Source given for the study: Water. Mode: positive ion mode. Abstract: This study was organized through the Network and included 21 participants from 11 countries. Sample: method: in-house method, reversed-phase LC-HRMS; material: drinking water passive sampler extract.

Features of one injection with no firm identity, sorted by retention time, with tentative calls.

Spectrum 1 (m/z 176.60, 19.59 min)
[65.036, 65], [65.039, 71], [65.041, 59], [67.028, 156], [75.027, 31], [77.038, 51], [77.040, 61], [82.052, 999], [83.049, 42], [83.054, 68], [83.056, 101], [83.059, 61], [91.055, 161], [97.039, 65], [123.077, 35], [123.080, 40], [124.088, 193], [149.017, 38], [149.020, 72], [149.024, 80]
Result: No confident formula. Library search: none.

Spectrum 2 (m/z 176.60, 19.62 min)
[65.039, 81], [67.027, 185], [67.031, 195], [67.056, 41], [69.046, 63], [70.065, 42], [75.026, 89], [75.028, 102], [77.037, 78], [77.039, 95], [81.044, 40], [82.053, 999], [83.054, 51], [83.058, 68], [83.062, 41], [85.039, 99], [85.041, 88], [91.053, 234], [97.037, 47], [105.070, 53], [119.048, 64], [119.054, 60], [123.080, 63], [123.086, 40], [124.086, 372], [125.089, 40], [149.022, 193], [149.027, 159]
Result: No confident formula. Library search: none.

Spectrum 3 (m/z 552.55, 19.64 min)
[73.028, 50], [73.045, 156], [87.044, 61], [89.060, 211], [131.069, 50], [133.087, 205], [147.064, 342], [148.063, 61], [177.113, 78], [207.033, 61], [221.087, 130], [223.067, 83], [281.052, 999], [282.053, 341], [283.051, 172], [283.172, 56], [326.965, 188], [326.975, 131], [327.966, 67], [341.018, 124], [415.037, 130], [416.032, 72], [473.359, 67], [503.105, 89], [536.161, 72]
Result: Small ions: 89.060 C4H9O2+, 87.044 C4H7O2+, 73.028 C3H5O2+. Possible markers: 89.060 (polyethylene glycol unit). No confident formula. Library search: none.

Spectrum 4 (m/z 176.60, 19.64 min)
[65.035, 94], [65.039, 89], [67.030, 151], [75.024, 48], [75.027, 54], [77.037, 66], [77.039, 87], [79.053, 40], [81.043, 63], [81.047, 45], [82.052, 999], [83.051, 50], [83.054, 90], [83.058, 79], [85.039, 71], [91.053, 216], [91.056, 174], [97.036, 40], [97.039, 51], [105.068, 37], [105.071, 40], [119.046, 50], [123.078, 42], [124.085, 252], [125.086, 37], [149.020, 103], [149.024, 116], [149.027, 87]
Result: No confident formula. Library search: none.

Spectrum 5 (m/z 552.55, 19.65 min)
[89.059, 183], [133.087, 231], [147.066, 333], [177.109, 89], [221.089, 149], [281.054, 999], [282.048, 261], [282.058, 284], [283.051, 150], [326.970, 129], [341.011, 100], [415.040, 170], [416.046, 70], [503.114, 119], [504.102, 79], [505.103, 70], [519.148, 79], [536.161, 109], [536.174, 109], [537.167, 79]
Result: Likely siloxane background ion. This scan alone may not settle the call. Confidence 0.93.

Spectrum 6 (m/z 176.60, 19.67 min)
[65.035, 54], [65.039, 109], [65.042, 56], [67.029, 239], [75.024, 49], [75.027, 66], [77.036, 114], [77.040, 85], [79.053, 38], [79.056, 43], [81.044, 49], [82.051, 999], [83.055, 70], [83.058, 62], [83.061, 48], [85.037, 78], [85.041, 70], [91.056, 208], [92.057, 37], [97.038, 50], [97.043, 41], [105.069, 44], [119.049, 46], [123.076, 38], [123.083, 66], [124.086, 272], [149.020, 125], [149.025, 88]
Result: No confident formula. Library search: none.

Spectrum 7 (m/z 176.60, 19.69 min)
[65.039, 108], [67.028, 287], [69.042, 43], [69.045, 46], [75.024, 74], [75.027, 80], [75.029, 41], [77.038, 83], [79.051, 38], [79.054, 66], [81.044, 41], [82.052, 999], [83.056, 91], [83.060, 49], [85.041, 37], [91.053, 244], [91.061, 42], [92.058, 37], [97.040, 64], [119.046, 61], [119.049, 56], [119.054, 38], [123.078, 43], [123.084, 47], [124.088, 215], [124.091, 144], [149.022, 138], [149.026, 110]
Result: No confident formula. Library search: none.

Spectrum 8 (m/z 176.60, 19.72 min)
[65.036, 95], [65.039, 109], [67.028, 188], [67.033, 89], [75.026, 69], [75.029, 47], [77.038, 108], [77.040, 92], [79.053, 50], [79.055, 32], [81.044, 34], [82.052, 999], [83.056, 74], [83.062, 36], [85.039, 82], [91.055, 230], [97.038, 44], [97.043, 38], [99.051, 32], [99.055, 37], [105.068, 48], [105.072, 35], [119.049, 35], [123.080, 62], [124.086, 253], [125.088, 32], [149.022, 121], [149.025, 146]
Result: No confident formula. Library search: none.

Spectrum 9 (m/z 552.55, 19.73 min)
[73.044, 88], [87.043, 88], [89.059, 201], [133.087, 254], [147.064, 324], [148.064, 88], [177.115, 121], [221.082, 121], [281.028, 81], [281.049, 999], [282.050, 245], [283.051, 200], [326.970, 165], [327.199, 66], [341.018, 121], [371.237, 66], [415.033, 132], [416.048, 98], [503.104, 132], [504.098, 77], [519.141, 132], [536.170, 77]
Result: Likely siloxane background ion. This scan alone may not settle the call. Confidence 0.93.

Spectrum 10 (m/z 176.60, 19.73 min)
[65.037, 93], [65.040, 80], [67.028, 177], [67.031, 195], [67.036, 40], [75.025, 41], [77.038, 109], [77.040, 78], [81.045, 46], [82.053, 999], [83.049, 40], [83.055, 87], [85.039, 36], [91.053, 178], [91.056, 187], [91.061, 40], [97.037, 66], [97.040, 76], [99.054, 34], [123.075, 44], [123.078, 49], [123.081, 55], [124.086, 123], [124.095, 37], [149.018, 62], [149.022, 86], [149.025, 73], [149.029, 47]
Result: No confident formula. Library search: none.

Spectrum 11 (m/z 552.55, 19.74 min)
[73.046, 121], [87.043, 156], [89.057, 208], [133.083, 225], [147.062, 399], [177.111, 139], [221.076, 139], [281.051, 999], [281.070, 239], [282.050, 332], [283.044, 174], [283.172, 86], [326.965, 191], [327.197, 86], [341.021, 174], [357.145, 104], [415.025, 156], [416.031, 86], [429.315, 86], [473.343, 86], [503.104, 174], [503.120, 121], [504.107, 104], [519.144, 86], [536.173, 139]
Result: Likely siloxane background ion. This scan alone may not settle the call. Confidence 0.93.

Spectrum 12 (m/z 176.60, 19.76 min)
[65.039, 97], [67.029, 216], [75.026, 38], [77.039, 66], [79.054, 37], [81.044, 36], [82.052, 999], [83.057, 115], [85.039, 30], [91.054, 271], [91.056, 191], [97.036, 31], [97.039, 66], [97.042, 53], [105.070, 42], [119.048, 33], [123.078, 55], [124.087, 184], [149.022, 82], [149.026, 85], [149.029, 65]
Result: No confident formula. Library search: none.

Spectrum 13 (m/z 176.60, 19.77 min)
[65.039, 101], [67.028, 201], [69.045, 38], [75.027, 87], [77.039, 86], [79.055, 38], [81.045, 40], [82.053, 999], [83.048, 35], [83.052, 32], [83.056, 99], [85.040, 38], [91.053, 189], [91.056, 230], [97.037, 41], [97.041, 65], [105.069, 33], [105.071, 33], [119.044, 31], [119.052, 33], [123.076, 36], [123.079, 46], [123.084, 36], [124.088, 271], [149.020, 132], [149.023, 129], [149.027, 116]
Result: No confident formula. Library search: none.

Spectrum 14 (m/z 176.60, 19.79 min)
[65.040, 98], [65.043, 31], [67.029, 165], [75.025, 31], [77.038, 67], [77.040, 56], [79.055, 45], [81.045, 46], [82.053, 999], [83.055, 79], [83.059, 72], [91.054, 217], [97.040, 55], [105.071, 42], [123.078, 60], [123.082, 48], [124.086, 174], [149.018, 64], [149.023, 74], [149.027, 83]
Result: No confident formula. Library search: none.

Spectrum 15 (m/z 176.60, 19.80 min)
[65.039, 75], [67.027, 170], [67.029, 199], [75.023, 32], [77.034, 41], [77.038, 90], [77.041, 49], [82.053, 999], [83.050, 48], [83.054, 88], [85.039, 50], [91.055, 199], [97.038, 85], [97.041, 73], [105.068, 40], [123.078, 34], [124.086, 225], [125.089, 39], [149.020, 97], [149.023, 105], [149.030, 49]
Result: No confident formula. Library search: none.

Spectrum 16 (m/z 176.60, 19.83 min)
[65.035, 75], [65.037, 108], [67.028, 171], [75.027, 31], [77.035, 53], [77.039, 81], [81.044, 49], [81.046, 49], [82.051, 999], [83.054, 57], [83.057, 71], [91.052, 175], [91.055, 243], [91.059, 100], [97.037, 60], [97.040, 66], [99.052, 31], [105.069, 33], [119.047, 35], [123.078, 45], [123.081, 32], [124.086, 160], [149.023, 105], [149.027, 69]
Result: No confident formula. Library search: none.

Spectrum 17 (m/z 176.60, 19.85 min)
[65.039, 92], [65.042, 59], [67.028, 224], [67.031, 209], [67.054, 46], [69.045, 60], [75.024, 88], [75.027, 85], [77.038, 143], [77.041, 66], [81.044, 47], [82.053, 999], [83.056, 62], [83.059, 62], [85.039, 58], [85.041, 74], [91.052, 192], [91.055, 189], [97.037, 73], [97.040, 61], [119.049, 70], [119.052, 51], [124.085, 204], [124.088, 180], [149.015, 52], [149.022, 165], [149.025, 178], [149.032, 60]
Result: No confident formula. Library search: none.

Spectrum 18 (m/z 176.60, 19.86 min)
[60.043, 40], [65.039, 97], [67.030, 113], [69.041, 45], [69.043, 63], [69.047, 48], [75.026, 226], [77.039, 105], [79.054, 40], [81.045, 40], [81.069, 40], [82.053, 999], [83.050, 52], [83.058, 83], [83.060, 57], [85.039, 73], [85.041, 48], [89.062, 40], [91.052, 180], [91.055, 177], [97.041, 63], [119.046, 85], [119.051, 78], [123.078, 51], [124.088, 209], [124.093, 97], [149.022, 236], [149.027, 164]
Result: No confident formula. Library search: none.

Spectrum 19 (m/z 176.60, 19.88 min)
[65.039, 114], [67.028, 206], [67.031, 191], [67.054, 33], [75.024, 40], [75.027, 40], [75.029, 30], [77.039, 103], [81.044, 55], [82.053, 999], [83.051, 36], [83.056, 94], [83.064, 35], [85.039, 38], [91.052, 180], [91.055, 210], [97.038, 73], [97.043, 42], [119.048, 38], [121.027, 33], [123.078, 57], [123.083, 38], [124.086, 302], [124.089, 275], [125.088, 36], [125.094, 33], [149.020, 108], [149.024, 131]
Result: No confident formula. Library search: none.
